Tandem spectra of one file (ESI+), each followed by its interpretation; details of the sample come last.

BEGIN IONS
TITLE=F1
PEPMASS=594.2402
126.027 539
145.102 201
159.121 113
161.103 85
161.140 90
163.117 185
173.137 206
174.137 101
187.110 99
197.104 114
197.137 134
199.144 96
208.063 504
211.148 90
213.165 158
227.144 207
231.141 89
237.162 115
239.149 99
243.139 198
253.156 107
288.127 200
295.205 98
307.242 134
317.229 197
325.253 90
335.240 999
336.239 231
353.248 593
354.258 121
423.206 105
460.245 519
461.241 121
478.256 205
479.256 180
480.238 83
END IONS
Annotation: Ion formula C26H44NO10S2+; adduct and structure open. Class: Steroids and steroid derivatives. This scan alone may not settle the call. RT 3.2 min.

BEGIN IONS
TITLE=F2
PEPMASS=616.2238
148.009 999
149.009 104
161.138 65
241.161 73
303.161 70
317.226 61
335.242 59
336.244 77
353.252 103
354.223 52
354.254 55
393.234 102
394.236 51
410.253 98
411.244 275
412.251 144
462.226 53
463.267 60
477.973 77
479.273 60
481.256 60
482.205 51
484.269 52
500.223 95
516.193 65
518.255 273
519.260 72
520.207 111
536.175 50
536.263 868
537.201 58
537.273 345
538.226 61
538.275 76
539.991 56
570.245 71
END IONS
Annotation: Tentative composition C26H43NNaO10S2+. Class: Steroids and steroid derivatives. RT 3.6 min.

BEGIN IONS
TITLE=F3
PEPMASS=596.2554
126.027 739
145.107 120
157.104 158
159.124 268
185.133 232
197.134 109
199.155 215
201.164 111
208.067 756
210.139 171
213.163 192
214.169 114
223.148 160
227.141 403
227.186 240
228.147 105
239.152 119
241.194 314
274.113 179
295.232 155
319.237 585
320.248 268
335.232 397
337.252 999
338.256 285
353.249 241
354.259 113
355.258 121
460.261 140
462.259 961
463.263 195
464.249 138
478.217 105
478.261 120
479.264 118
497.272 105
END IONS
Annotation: Main product ions: 241.194 C18H25+, 227.141 C16H19O+, 213.163 C16H21+, 185.133 C14H17+. Tentatively 3-Sulfocholyltaurine, CC(CCC(=O)NCCS(=O)(=O)O)C1CCC2C3C(O)CC4CC(OS(=O)(=O)O)CCC4(C)C3CC(O)C12C or a related isomer (C26H45NO10S2, [M+H]+). Class: Steroids and steroid derivatives. RT 3.4 min.
Candidates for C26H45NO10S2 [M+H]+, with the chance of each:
- 3-Sulfocholyltaurine, CC(CCC(=O)NCCS(=O)(=O)O)C1CCC2C3C(O)CC4CC(OS(=O)(=O)O)CCC4(C)C3CC(O)C12C, p=30%
- CC(CCC(=O)NCCS(=O)(=O)O)C1CCC2C3C(OS(=O)(=O)O)CC4CC(O)CCC4(C)C3CC(O)C12C, p=6%
- CC(CCC(=O)NCCS(=O)(=O)O)C1CCC2C3C(O)CC4CC(O)CCC4(C)C3CC(OS(=O)(=O)O)C12C (in silico), p=3%
- other, p=61%

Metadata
Source given for the study: animalia
Mass spectrometer: maXis
Preparation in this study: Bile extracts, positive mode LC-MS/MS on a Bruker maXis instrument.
Material: bile
Method: positive mode LC-MS/MS, maXis
Study: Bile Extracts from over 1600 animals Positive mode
Tags: Bile Acids, Animals, Bile Salts
Accession: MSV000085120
